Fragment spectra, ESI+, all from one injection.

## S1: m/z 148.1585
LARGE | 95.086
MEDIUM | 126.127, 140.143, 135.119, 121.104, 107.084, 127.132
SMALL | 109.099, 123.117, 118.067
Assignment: Unassigned. It comes off at 203 s.

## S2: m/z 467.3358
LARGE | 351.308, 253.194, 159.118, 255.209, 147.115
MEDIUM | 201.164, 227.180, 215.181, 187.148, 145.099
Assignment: Composition C27H47O6+; not identified further. This scan alone may not settle the call. (p = 0.98). It comes off at 306 s.
Peaks:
m/z 255.209 C19H27+
m/z 253.194 C19H25+
m/z 227.180 C17H23+
m/z 215.181 C16H23+
m/z 201.164 C15H21+
m/z 187.148 C14H19+
m/z 159.118 C12H15+
m/z 147.115 C11H15+
m/z 145.099 C11H13+

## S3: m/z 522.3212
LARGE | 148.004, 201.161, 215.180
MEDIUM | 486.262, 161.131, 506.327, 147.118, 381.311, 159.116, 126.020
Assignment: Ion C29H48NO5S+, likely [M+H-2H2O]+ of C29H51NO7S; structure open. This scan alone may not settle the call. (p = 0.73). It comes off at 321 s.
Peaks:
m/z 381.311 C27H41O+ (loss of C2H7NO4S)
m/z 201.161 C15H21+
m/z 161.131 C12H17+
m/z 159.116 C12H15+
m/z 126.020 C2H8NO3S+

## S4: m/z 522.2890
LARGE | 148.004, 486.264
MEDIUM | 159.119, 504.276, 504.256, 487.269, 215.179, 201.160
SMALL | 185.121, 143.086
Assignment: [M+Na]+ of C26H45NO6S; a weak lead is Taurochenodeoxycholic acid, CC(CCC(=O)NCCS(=O)(=O)O)C1CCC2C3C(O)CC4CC(O)CCC4(C)C3CCC12C or something close to it. (p = 0.58). It comes off at 315 s.
Peaks:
m/z 504.276 C26H43NNaO5S+ (loss of H2O)
m/z 159.119 C9H19S+
m/z 143.086 C11H11+

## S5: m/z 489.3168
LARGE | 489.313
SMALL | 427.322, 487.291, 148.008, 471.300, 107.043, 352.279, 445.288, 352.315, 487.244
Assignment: Composition C27H46NaO6+; not identified further. This scan alone may not settle the call. It comes off at 309 s.

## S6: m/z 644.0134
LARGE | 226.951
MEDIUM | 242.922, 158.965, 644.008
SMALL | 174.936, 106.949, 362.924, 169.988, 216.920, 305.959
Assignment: Reads as inorganic or metal-containing ion. (p = 0.80). It comes off at 14 s.

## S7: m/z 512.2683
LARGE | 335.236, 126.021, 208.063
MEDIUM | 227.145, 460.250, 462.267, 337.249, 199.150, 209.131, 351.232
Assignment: Ion C26H42NO7S+, likely [M+H]+ of C26H41NO7S; structure open. Likely class: Steroids and steroid derivatives. This scan alone may not settle the call. (p = 0.73). It comes off at 233 s.
Ranked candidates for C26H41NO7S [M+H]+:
CC(CCC(=O)NCCS(=O)(=O)O)C1CCC2C3C(=O)CC4CC(O)CCC4(C)C3CC(=O)C12C (in silico), p=0.10
not listed, p=0.90
Peaks:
m/z 337.249 C24H33O+ (loss of C2H9NO6S)
m/z 209.131 C16H17+
m/z 208.063 C7H14NO4S+
m/z 199.150 C12H23S+
m/z 126.021 C2H8NO3S+

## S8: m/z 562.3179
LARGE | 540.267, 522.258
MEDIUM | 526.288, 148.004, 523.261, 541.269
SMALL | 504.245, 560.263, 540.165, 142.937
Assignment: Tentative composition C29H49NNaO6S+. This ion alone may not settle the call. Much of the strong signal is not assigned to this ion. It comes off at 316 s.

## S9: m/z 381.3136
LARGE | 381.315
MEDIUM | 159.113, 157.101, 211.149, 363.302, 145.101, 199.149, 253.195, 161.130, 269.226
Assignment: Tentative composition C27H41O+. Possibly formed in the source. (p = 0.89). It comes off at 298 s.
Peaks:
m/z 381.315 precursor
m/z 363.302 C27H39+ (loss of H2O)
m/z 269.226 C20H29+ (loss of C7H12O)
m/z 253.195 C19H25+ (loss of C8H16O)
m/z 211.149 C16H19+ (loss of C11H22O)
m/z 199.149 C15H19+ (loss of C12H22O)
m/z 157.101 C12H13+
m/z 145.101 C11H13+

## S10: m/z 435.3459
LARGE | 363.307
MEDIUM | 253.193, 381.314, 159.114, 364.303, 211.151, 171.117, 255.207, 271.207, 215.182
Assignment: Composition C27H47O4+; not identified further. This scan alone may not settle the call. Much of the strong signal is not assigned to this ion. It comes off at 296 s.

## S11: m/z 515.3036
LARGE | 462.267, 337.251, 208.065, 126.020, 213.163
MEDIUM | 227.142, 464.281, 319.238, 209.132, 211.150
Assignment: Tentative composition C27H47O7S+. (p = 0.53). It comes off at 291 s.
Peaks:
m/z 319.238 C24H31+ (loss of C3H16O7S)
m/z 227.142 C16H19O+
m/z 213.163 C16H21+
m/z 209.132 C16H17+

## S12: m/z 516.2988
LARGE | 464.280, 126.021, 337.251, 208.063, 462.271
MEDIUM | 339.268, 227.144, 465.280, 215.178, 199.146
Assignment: Composition C26H46NO7S+; not identified further. (p = 0.98). It comes off at 287 s.
Peaks:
m/z 465.280 C26H41O7+ (loss of H5NS)
m/z 215.178 C16H23+
m/z 208.063 C7H14NO4S+
m/z 199.146 C15H19+
m/z 126.021 C2H8NO3S+

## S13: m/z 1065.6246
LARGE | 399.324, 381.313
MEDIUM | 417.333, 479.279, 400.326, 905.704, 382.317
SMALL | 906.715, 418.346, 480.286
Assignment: Tentative composition C54H97O16S2+. (p = 0.65). It comes off at 299 s.

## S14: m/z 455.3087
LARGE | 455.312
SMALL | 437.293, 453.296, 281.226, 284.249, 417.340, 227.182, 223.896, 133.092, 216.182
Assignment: Composition C27H44NaO4+; not identified further. This ion alone may not settle the call. It comes off at 337 s.

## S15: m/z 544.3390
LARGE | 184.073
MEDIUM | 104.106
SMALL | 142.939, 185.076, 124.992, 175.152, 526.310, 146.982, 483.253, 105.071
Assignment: Tentatively the lipid LPC 20:4 (C28H50NO7P, [M+H]+). (p = 0.50). It comes off at 350 s.
Peaks:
m/z 104.106 C5H14NO+

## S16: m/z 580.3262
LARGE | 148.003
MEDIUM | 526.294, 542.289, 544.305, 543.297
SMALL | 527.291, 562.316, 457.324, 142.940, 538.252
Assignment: Ion C29H51NNaO7S+, likely [M+Na]+ of C29H51NO7S; structure open. This scan alone may not settle the call. (p = 0.90). It comes off at 297 s.
Peaks:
m/z 562.316 C29H49NNaO6S+ (loss of H2O)
m/z 457.324 C27H46NaO4+ (loss of C2H5NO3S)
m/z 142.940 C2NaO4S+

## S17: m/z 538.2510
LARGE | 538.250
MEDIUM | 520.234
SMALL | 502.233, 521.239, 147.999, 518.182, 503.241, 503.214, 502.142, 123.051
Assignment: Precursor loses H2O + NH3 to 503.214, 2 H2O to 502.233. It comes off at 272 s.

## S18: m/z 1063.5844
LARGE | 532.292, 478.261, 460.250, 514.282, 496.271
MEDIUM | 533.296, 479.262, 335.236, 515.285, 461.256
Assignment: Composition C52H91N2O16S2+; not identified further. Likely class: Steroids and steroid derivatives. (p = 0.94). It comes off at 235 s.

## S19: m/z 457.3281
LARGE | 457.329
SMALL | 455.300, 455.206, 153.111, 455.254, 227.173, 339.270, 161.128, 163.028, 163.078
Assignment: Tentative composition C29H45O4+. This scan alone may not settle the call. It comes off at 343 s.

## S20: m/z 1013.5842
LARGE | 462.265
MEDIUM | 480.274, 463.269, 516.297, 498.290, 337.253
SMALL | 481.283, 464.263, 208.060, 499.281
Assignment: Tentative composition C52H89N2O13S2+. This ion alone may not settle the call. (p = 0.71). It comes off at 252 s.
Peaks:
m/z 208.060 C10H10NO4+

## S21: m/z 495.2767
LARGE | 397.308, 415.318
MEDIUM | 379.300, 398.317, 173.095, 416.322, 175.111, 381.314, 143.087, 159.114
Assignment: Tentative composition C27H43O6S+. (p = 0.65). It comes off at 327 s.
Peaks:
m/z 415.318 C27H43O3+ (loss of SO3)
m/z 397.308 C27H41O2+ (loss of H2O4S)
m/z 379.300 C24H43OS+ (loss of C3O5)
m/z 175.111 C12H15O+
m/z 173.095 C12H13O+
m/z 143.087 C8H15S+

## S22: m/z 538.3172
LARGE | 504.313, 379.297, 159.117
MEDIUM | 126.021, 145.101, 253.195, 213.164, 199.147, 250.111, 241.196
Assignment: Tentative composition C29H48NO6S+. (p = 0.54). It comes off at 293 s.
Peaks:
m/z 250.111 C10H20NO4S+
m/z 199.147 C15H19+
m/z 159.117 C12H15+
m/z 145.101 C11H13+
m/z 126.021 C2H8NO3S+

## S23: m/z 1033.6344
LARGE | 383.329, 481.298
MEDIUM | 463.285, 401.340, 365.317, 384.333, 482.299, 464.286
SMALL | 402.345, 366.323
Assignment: Tentative composition C54H97O14S2+. (p = 0.57). It comes off at 326 s.
Peaks:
m/z 365.317 C27H41+

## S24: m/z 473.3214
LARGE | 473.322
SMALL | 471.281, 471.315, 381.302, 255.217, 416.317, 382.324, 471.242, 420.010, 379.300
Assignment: Tentative composition C29H45O5+. This scan alone may not settle the call. It comes off at 309 s.

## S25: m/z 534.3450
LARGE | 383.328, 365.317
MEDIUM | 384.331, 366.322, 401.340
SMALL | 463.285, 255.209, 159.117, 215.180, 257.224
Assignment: Tentative composition C27H52NO7S+. (p = 0.69). It comes off at 328 s.
Peaks:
m/z 463.285 C27H43O4S+ (loss of H9NO3)
m/z 401.340 C24H49O2S+ (loss of C3H3NO5)
m/z 383.328 C24H47OS+ (loss of C3H5NO6)
m/z 257.224 C19H29+
m/z 255.209 C19H27+
m/z 159.117 C12H15+

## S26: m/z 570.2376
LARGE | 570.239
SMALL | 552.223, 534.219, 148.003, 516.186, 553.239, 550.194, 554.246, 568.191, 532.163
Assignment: Precursor loses H2O to 552.223, 2 H2O to 534.219. Tentative formulas, best first: C36H32N3O4+ 0.10. It comes off at 235 s.

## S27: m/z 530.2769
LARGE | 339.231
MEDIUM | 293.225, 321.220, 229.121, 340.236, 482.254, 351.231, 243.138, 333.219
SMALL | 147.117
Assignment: Tentative composition C26H44NO8S+. (p = 0.54). It comes off at 193 s.
Peaks:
m/z 482.254 C25H40NO6S+ (loss of CH4O2)
m/z 293.225 C19H33S+
m/z 229.121 C15H17O2+
m/z 147.117 C11H15+

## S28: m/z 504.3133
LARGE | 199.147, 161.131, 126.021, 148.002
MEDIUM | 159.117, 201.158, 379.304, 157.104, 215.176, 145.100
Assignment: Tentative composition C29H46NO4S+. (p = 0.69). It comes off at 320 s.
Peaks:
m/z 379.304 C24H43OS+ (loss of C5H3NO3)
m/z 199.147 C15H19+
m/z 161.131 C12H17+
m/z 159.117 C12H15+
m/z 157.104 C9H17S+
m/z 145.100 C11H13+
m/z 126.021 C2H8NO3S+

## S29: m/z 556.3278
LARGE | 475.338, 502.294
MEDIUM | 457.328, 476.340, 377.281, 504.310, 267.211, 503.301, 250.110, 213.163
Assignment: [M+H-H2O]+ of C29H51NO8S; a weak lead is CC(CCC(O)C(C)C(=O)NCCS(=O)(=O)O)C1CCC2C3C(O)CC4CC(O)CCC4(C)C3CC(O)C12C or something close to it. Likely class: Steroids and steroid derivatives. This scan alone may not settle the call. (p = 0.62). It comes off at 289 s.
Peaks:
m/z 503.301 C26H47O7S+ (loss of C3H3N)
m/z 502.294 C29H44NO4S+ (loss of 3 H2O)
m/z 475.338 C29H47O5+ (loss of H3NO2S)
m/z 377.281 C27H37O+ (loss of C2H13NO6S)
m/z 250.110 C10H20NO4S+
m/z 213.163 C16H21+

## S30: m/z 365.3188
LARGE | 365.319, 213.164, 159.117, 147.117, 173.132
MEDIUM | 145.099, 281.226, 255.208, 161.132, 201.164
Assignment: Tentative composition C27H41+. (p = 0.79). It comes off at 324 s.
Peaks:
m/z 365.319 precursor
m/z 281.226 C21H29+ (loss of C6H12)
m/z 255.208 C19H27+ (loss of C8H14)
m/z 213.164 C16H21+ (loss of C11H20)
m/z 201.164 C15H21+ (loss of C12H20)
m/z 173.132 C13H17+ (loss of C14H24)
m/z 161.132 C12H17+
m/z 159.117 C12H15+
m/z 147.117 C11H15+
m/z 145.099 C11H13+

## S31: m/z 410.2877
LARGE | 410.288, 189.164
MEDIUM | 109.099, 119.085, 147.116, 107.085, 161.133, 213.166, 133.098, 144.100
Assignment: Tentative composition C23H40NO5+. This scan alone may not settle the call. (p = 0.72). It comes off at 304 s.
Peaks:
m/z 410.288 precursor
m/z 189.164 C14H21+
m/z 161.133 C12H17+
m/z 147.116 C11H15+
m/z 119.085 C9H11+
m/z 109.099 C8H13+
m/z 107.085 C8H11+

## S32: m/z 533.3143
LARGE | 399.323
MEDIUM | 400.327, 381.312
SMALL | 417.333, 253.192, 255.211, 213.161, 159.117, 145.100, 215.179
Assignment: [M+H]+ of C27H48O8S; a weak lead is CC(CCCC(CO)CO)C1CCC2C3C(O)CC4CC(OS(=O)(=O)O)CCC4(C)C3CC(O)C12C or something close to it. (p = 0.52). It comes off at 287 s.
Ranked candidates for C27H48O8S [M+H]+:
5b-Cyprinol sulfate, CC(CCCC(CO)COS(=O)(=O)O)C1CCC2C3C(O)CC4CC(O)CCC4(C)C3CC(O)C12C, p=0.25
CC(CCCC(CO)CO)C1CCC2C3C(O)CC4CC(OS(=O)(=O)O)CCC4(C)C3CC(O)C12C, p=0.09
CC(CO)C(CCC(C)C1CCC2C3C(O)CC4CC(O)CCC4(C)C3CC(O)C12C)OS(=O)(=O)O (in silico), p=0.03
not listed, p=0.63
Peaks:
m/z 417.333 C24H49O3S+ (loss of C3O5)
m/z 399.323 C24H47O2S+ (loss of C3H2O6)
m/z 381.312 C24H45OS+ (loss of C3H4O7)
m/z 253.192 C19H25+
m/z 213.161 C16H21+
m/z 159.117 C12H15+
m/z 145.100 C11H13+

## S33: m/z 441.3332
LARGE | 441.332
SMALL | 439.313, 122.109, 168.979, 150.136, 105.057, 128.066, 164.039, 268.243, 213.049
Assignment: Tentative composition C29H45O3+. This scan alone may not settle the call. It comes off at 330 s.

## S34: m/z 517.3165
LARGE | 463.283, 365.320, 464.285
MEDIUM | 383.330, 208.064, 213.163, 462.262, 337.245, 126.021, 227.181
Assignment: Ion C27H49O7S+, likely [M+H]+ of C27H48O7S; structure open. Likely class: Steroids and steroid derivatives. (p = 0.85). It comes off at 329 s.
Ranked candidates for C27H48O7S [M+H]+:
CC(CCCC(C)C1CCC2C3C(O)CC4CC(O)CCC4(C)C3CC(O)C12C)COS(=O)(=O)O (in silico), p=0.13
not listed, p=0.87
Peaks:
m/z 463.283 C27H43O4S+ (loss of 3 H2O)
m/z 383.330 C24H47OS+ (loss of C3H2O6)
m/z 365.320 C24H45S+ (loss of C3H4O7)
m/z 213.163 C16H21+

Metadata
Source given for the study: animalia
Acquired on: maXis
Preparation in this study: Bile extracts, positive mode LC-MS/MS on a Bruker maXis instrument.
Material: bile
Method: positive mode LC-MS/MS, maXis
Project: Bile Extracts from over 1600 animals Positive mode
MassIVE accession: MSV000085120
